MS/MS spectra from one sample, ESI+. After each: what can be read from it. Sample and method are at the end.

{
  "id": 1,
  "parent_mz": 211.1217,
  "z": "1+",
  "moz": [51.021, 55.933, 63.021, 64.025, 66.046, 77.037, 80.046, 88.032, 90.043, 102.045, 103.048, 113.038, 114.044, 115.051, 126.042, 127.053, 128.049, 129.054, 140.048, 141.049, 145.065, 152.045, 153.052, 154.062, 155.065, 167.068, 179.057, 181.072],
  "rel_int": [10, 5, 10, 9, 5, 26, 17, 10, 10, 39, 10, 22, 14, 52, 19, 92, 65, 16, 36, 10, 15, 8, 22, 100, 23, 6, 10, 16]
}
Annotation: Composition C14H15N2+; not identified further. A better scan would help confirm this. Some main peaks are unassigned, so the spectrum may be mixed. Retention 1.4 min.

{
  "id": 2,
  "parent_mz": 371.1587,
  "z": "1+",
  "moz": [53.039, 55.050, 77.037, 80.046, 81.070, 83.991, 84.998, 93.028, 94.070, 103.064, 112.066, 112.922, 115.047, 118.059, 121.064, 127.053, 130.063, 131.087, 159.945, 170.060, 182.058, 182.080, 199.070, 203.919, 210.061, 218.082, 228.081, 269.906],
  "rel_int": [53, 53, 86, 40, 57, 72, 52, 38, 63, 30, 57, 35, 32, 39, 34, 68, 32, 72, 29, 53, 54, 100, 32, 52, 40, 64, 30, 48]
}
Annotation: Small ions: 81.070 C6H9+, 53.039 C4H5+. Formula: undetermined. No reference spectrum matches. Retention 1.4 min.

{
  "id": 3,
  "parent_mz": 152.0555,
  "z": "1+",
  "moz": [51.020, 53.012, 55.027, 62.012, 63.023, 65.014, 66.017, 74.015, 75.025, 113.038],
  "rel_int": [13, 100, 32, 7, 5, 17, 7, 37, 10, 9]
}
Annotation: Composition C5H6N5O+; not identified further. A better scan would help confirm this. Estimated probability 0.94. Retention 1.4 min.
Annotated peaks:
- m/z 53.012 C2HN2+ (loss of C3H5N3O)
- m/z 65.014 C3HN2+ (loss of C2H5N3O)

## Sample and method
Species: Antarctic bacteria
Instrument: Agilent QTOF
Medium: M2
Treatment: sodium nitroprusside (SNP)
Data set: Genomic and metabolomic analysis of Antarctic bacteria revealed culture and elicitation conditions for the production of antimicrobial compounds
